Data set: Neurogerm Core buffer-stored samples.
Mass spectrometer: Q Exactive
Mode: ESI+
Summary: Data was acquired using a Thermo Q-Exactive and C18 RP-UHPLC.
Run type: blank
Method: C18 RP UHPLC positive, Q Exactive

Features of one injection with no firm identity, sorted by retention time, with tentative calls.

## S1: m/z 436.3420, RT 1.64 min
57.0703 10 C4H9+
71.0859 22 C5H11+
149.0234 100 C8H5O3+
150.0273 2
167.0339 18 C8H7O4+
204.8601 2
ID: Likely formula C26H42O4 ([M+NH4]+, ion C26H46NO4+). Likely class: Benzene and substituted derivatives. Confidence 0.93.
Ranked candidates for C26H42O4 [M+NH4]+: Dinonyl phthalate, CCCCCCCCCOC(=O)c1ccccc1C(=O)OCCCCCCCCC (0.11); Octyl decyl phthalate, CCCCCCCCCCOC(=O)c1ccccc1C(=O)OCCCCCCCC (0.05); 1-O-heptyl 2-O-undecyl benzene-1,2-dicarboxylate, CCCCCCCCCCCOC(=O)c1ccccc1C(=O)OCCCCCCC (0.04); bis(2-ethylheptyl) benzene-1,2-dicarboxylate, CCCCCC(CC)COC(=O)c1ccccc1C(=O)OCC(CC)CCCCC (0.03); none of these (0.77)

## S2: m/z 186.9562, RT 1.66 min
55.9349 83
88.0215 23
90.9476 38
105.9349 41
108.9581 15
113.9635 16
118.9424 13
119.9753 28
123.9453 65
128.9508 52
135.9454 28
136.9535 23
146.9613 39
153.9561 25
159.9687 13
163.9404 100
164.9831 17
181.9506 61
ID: Likely inorganic or metal-containing ion. Confidence 0.80.

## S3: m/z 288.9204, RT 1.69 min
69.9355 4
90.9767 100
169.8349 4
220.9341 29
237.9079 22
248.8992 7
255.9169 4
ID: Likely inorganic or metal-containing ion. Confidence 0.80.

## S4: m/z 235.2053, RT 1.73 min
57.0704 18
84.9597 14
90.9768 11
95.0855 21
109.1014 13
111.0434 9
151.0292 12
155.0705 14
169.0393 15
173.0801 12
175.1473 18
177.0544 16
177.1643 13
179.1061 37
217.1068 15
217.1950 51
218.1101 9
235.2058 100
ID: Best ion formula, uncertain: C16H27O+.

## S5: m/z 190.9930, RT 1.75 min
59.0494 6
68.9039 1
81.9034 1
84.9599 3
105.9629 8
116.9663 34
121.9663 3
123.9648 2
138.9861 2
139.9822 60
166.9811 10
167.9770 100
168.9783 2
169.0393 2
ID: Likely inorganic or metal-containing ion. Confidence 0.80.

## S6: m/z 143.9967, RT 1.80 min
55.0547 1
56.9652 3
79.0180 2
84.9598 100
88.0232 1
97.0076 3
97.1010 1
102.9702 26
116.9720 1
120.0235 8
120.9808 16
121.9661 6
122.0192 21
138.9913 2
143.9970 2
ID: Likely inorganic or metal-containing ion. Confidence 0.80.

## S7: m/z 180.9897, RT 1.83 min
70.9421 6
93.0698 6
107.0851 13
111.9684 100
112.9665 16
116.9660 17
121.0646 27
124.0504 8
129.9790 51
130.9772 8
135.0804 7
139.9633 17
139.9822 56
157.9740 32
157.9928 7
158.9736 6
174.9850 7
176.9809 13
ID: Likely inorganic or metal-containing ion. Confidence 0.80.

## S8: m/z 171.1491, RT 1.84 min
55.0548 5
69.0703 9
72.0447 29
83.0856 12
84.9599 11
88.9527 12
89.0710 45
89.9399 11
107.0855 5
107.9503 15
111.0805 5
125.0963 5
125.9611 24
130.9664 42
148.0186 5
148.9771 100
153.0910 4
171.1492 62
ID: Best ion formula, uncertain: C9H19N2O+. Much of the strong signal is not assigned to this ion.

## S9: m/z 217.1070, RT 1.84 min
55.0547 4 C4H7+
69.0702 4 C5H9+
83.0492 15 C5H7O+
89.0598 14 C4H9O2+
101.0598 17 C5H9O2+
111.0441 55 C6H7O2+
129.0548 23 C6H9O3+
129.0698 9
147.0651 3
155.0703 100 C8H11O3+
156.0743 3
157.0264 10
173.0809 87 C8H13O4+
174.0838 4
193.9481 4
194.9435 63
199.0960 8 C10H15O4+
217.1064 91 C10H17O5+ precursor
ID: [M+H]+ of C10H16O5; best candidate, uncertain: Lactone G (AA-DEG), O=C1CCCCC(=O)OCCOCCO1. A better scan would help confirm this. Confidence 0.58.
Ranked candidates for C10H16O5 [M+H]+: Lactone G (AA-DEG), O=C1CCCCC(=O)OCCOCCO1 (0.58); none of these (0.42)

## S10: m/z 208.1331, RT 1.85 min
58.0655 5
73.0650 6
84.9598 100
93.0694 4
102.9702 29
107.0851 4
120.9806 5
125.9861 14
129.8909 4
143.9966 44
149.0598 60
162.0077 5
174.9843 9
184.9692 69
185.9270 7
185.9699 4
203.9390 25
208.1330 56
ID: Best ion formula, uncertain: C12H18NO2+. Much of the strong signal is not assigned to this ion.

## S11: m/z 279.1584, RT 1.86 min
57.0703 18 C4H9+
71.0857 2
80.9480 3
84.9596 1
98.9068 1
121.0277 1
149.0234 100 C8H5O3+
150.0266 5
167.0330 1
200.9186 3
204.0441 2
218.9290 3
219.0575 3
228.9139 1
256.9085 3
ID: Likely formula C16H22O4 ([M+H]+, ion C16H23O4+). Likely class: Benzene and substituted derivatives. Confidence 0.99.
Ranked candidates for C16H22O4 [M+H]+: Dibutyl phthalate, CCCCOC(=O)c1ccccc1C(=O)OCCCC (0.30); Diisobutyl phthalate, CC(C)COC(=O)c1ccccc1C(=O)OCC(C)C (0.06); none of these (0.64)

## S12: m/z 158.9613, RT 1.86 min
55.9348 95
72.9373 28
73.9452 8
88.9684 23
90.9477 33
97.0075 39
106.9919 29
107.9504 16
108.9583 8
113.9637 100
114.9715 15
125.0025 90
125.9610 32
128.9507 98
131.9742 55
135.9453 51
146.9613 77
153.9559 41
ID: Likely inorganic or metal-containing ion. Confidence 0.80.

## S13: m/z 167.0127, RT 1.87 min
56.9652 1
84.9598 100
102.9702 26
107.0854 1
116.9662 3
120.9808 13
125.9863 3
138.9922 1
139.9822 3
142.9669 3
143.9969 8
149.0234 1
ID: Likely inorganic or metal-containing ion. Confidence 0.80.

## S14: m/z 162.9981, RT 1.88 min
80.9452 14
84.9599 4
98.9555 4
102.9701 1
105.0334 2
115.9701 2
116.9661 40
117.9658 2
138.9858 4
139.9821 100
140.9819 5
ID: Likely inorganic or metal-containing ion. Confidence 0.80.

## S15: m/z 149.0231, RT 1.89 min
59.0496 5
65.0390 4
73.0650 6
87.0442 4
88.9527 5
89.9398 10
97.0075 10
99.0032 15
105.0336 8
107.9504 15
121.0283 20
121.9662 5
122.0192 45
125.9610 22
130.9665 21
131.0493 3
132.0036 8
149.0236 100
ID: Ion formula C8H5O3+; adduct and structure open. A better scan would help confirm this.

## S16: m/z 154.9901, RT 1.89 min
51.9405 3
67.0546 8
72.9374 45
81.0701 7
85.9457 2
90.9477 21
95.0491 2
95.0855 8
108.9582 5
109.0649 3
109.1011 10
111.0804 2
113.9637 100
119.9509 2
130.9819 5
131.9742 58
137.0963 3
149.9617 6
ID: Likely inorganic or metal-containing ion. Confidence 0.80.

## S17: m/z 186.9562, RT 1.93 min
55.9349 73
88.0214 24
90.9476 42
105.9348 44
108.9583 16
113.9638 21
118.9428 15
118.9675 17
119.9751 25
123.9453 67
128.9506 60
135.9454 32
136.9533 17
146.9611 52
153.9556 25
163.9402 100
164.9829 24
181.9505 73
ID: Likely inorganic or metal-containing ion. Confidence 0.80.

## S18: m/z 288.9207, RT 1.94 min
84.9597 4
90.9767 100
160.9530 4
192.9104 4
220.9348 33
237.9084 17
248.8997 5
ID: Likely inorganic or metal-containing ion. Confidence 0.80.

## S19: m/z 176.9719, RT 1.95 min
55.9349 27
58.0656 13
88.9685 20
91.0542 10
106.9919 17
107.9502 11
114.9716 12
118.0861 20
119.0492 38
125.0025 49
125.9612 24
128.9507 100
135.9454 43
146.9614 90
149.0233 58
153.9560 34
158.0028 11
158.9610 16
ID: Likely inorganic or metal-containing ion. Confidence 0.80.

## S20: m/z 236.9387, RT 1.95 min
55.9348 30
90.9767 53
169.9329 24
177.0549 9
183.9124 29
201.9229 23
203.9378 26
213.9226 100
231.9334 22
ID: Likely inorganic or metal-containing ion. Confidence 0.80.

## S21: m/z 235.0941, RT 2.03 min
57.0702 35 C4H9+
95.0854 11 C7H11+
101.0595 12 C5H9O2+
109.1015 12 C8H13+
111.0439 18 C6H7O2+
119.0860 11 C9H11+
121.1008 9 C9H13+
151.0289 14
155.0698 18 C8H11O3+
159.0651 11 C7H11O4+
169.0401 16
173.0806 58 C8H13O4+
175.1483 16
179.1069 38
217.1073 100
217.1944 44
218.1108 9
235.0938 73 C11H16NaO4+ precursor
ID: Ion formula C11H16NaO4+; adduct and structure open. Another ion of the same compound would help confirm this. Confidence 0.91.

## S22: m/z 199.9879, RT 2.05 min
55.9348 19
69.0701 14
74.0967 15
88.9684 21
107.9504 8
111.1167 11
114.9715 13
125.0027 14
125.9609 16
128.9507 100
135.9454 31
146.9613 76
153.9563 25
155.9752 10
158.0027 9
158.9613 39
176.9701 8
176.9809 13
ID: Likely inorganic or metal-containing ion. Confidence 0.80.

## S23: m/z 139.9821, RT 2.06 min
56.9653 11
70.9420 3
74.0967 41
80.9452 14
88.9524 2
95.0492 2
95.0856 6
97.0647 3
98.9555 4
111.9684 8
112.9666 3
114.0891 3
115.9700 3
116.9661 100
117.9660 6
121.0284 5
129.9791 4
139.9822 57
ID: Likely inorganic or metal-containing ion. A better scan would help confirm this. Confidence 0.78.

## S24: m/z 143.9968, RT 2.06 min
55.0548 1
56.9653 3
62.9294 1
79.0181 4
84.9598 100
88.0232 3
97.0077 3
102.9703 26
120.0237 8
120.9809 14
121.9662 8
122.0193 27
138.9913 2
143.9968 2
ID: Likely inorganic or metal-containing ion. Confidence 0.80.

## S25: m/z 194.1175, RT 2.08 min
58.0656 15 C3H8N+
59.0495 2
89.0596 3
107.0492 2 C7H7O+
110.0712 1
116.9678 1
133.0858 1
135.0441 54 C8H7O2+
136.0473 3
138.0663 11
141.9706 3
142.9785 4
147.9567 1
170.9731 7
171.0382 1
177.1636 2
194.1176 100 C11H16NO2+ precursor
ID: Ion formula C11H16NO2+; adduct and structure open. A better scan would help confirm this. Confidence 0.97.
Ranked candidates: 4-[2-(methylamino)propyl]benzoic acid, CNC(C)Cc1ccc(C(=O)O)cc1 as [M+H]+ (0.05); 3,4-Methylenedioxy-N-methylamphetamine (MDMA), CNC(C)Cc1ccc2c(c1)OCO2 as [M+H]+ (0.05); (4-carboxyphenyl)methyl-trimethylazanium, C[N+](C)(C)Cc1ccc(C(=O)O)cc1 as [M]+ (0.05); none of these (0.85)
